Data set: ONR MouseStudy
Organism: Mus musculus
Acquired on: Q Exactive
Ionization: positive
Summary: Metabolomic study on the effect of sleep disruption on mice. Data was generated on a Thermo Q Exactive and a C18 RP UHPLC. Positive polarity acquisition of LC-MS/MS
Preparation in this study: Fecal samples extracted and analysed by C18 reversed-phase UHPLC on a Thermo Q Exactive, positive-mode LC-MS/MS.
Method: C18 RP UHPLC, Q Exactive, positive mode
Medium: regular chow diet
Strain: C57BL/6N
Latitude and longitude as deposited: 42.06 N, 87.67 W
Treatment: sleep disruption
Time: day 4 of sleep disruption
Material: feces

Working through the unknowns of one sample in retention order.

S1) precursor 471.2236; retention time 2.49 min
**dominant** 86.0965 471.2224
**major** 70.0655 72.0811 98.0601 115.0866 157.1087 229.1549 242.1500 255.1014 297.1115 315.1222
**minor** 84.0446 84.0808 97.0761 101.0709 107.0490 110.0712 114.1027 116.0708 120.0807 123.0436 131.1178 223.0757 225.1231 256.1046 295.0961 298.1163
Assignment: Low-mass fragments fit 120.0807 C8H10N+, 116.0708 C5H10NO2+, 115.0866 C5H11N2O+, 101.0709 C4H9N2O+, 97.0761 C5H9N2+, 86.0965 C5H12N+, 84.0808 C5H10N+, 84.0446 C4H6NO+, 72.0811 C4H10N+, 70.0655 C4H8N+. Commonly read as 86.0965 (leucine or isoleucine immonium), 70.0655 (proline immonium), though other structures fit.

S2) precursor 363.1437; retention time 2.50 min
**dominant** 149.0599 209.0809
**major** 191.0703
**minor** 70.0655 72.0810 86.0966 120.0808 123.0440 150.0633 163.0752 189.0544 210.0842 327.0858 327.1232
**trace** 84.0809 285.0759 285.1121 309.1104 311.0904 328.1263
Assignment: Losses from the precursor: 2 H2O to 327.1232. Low-mass fragments fit 120.0808 C8H10N+, 86.0966 C5H12N+, 70.0655 C4H8N+.

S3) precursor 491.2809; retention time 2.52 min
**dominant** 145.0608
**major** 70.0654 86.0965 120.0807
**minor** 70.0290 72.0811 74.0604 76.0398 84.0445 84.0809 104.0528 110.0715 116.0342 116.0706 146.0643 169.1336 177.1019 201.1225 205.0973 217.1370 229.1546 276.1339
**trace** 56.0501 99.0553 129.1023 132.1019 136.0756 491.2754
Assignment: Low-mass fragments fit 120.0807 C8H10N+, 116.0706 C5H10NO2+, 86.0965 C5H12N+, 84.0809 C5H10N+, 84.0445 C4H6NO+, 74.0604 C3H8NO+, 72.0811 C4H10N+, 70.0654 C4H8N+, 70.0290 C3H4NO+. Commonly read as 120.0807 (phenylalanine immonium), 86.0965 (leucine or isoleucine immonium), 70.0654 (proline immonium), though other structures fit.

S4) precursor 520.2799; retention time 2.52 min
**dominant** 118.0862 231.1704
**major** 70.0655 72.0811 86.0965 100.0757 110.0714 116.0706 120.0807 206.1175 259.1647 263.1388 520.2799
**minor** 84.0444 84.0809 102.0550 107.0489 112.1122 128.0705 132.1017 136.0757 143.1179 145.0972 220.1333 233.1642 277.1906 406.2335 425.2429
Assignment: Low-mass fragments fit 120.0807 C8H10N+, 118.0862 C5H12NO2+, 116.0706 C5H10NO2+, 112.1122 C7H14N+, 102.0550 C4H8NO2+, 86.0965 C5H12N+, 84.0809 C5H10N+, 84.0444 C4H6NO+, 72.0811 C4H10N+, 70.0655 C4H8N+. Commonly read as 120.0807 (phenylalanine immonium), 86.0965 (leucine or isoleucine immonium), 70.0655 (proline immonium), though other structures fit.

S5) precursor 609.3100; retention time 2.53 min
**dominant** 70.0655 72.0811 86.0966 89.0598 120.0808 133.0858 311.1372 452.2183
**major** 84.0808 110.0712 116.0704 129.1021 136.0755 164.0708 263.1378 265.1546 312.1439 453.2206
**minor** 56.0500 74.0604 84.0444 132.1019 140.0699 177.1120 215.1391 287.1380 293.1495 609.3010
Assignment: Low-mass fragments fit 120.0808 C8H10N+, 116.0704 C5H10NO2+, 89.0598 C4H9O2+, 86.0966 C5H12N+, 84.0808 C5H10N+, 84.0444 C4H6NO+, 74.0604 C3H8NO+, 72.0811 C4H10N+, 70.0655 C4H8N+, 56.0500 C3H6N+. Commonly read as 120.0808 (phenylalanine immonium), 89.0598 (polyethylene glycol unit), 86.0966 (leucine or isoleucine immonium), though other structures fit.

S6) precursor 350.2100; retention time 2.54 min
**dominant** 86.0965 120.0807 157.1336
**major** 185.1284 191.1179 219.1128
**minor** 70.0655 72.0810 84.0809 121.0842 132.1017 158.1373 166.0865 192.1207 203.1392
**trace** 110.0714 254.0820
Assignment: Tentatively Ala-Phe-Ile, CCC(C)C(NC(=O)C(Cc1ccccc1)NC(=O)C(C)N)C(=O)O or a related isomer (C18H27N3O4, [M+H]+).
Peak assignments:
  70.0655 C4H8N+
  72.0810 C4H10N+
  84.0809 C5H10N+
  86.0965 C5H12N+
  120.0807 C8H10N+
  132.1017 C6H14NO2+
  157.1336 C8H17N2O+
  166.0865 C9H12NO2+
  185.1284 C9H17N2O2+
  191.1179 C11H15N2O+
  203.1392 C9H19N2O3+
  219.1128 C12H15N2O2+
Possible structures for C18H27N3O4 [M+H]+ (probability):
  16% Ala-Phe-Leu, CC(C)CC(NC(=O)C(Cc1ccccc1)NC(=O)C(C)N)C(=O)O
  12% Ala-Phe-Ile, CCC(C)C(NC(=O)C(Cc1ccccc1)NC(=O)C(C)N)C(=O)O
  72% not listed

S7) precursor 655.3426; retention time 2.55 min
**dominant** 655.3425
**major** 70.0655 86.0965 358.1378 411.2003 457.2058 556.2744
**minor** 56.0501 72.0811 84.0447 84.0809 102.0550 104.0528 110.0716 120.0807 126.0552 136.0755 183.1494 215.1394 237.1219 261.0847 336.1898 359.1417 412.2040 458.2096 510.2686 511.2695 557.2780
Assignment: Tentative composition C31H48N6NaO8+.
Peak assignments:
  56.0501 C3H6N+
  70.0655 C4H8N+
  72.0811 C4H10N+
  84.0447 C4H6NO+
  84.0809 C5H10N+
  86.0965 C5H12N+
  102.0550 C4H8NO2+
  110.0716 C5H8N3+
  120.0807 C8H10N+
  126.0552 C6H8NO2+
  136.0755 C8H10NO+
  183.1494 C10H19N2O+
  655.3425 precursor

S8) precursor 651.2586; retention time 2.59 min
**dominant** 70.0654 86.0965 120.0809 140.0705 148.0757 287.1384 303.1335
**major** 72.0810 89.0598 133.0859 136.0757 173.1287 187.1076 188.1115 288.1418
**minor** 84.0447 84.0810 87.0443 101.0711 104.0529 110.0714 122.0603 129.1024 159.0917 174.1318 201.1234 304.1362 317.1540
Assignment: Low-mass fragments fit 120.0809 C8H10N+, 101.0711 C4H9N2O+, 89.0598 C4H9O2+, 87.0443 C4H7O2+, 86.0965 C5H12N+, 84.0810 C5H10N+, 84.0447 C4H6NO+, 72.0810 C4H10N+, 70.0654 C4H8N+. Commonly read as 120.0809 (phenylalanine immonium), 89.0598 (polyethylene glycol unit), 86.0965 (leucine or isoleucine immonium), though other structures fit.
